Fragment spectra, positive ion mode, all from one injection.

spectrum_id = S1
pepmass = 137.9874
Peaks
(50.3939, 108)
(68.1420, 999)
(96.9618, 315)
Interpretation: Reads as inorganic or metal-containing ion. A better scan would help confirm this. Retention time: 0.2 min. Collision energy 15.

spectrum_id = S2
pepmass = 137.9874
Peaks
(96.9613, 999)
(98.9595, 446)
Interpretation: Reads as inorganic or metal-containing ion. A better scan would help confirm this. Retention time: 0.2 min. Collision energy 15.

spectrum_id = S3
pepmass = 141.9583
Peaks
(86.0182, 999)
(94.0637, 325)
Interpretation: Reads as inorganic or metal-containing ion. A better scan would help confirm this. Retention time: 0.3 min. Collision energy 15.

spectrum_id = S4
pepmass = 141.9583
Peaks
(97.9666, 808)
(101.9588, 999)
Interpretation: Reads as inorganic or metal-containing ion. A better scan would help confirm this. Retention time: 0.3 min. Collision energy 15.

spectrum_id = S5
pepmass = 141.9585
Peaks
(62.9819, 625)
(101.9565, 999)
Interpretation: Reads as inorganic or metal-containing ion. A better scan would help confirm this. Retention time: 0.3 min. Collision energy 15.

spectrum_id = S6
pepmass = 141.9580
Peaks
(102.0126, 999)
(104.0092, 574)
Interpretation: Reads as inorganic or metal-containing ion. A better scan would help confirm this. Retention time: 0.3 min. Collision energy 15.

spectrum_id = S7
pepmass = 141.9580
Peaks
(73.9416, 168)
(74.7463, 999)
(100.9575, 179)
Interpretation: Reads as inorganic or metal-containing ion. A better scan would help confirm this. Retention time: 0.4 min. Collision energy 15.

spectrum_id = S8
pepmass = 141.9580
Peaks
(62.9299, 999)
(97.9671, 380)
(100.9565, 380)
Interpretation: Reads as inorganic or metal-containing ion. A better scan would help confirm this. Retention time: 0.4 min. Collision energy 15.

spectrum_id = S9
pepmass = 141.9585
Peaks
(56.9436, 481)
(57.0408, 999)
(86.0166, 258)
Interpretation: Reads as inorganic or metal-containing ion. A better scan would help confirm this. Retention time: 0.4 min. Collision energy 15.

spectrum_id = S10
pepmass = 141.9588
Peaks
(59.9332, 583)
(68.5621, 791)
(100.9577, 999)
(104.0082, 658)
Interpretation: Reads as inorganic or metal-containing ion. Retention time: 0.5 min. Collision energy 15.

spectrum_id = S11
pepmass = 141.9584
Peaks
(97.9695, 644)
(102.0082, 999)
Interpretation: Reads as inorganic or metal-containing ion. A better scan would help confirm this. Retention time: 0.6 min. Collision energy 15.

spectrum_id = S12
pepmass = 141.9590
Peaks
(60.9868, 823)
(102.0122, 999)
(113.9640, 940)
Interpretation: Reads as inorganic or metal-containing ion. A better scan would help confirm this. Retention time: 0.6 min. Collision energy 15.

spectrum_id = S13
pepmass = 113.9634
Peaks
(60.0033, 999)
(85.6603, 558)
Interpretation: Reads as inorganic or metal-containing ion. A better scan would help confirm this. Retention time: 2.9 min. Collision energy 15.

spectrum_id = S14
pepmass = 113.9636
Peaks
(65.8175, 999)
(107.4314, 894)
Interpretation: Reads as inorganic or metal-containing ion. A better scan would help confirm this. Retention time: 2.9 min. Collision energy 15.

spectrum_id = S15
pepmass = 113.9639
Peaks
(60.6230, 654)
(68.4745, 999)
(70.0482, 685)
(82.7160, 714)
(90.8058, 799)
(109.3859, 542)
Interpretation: Reads as inorganic or metal-containing ion. A better scan would help confirm this. Retention time: 3.0 min. Collision energy 15.

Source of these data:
MS platform: Waters SYNAPT G2-S
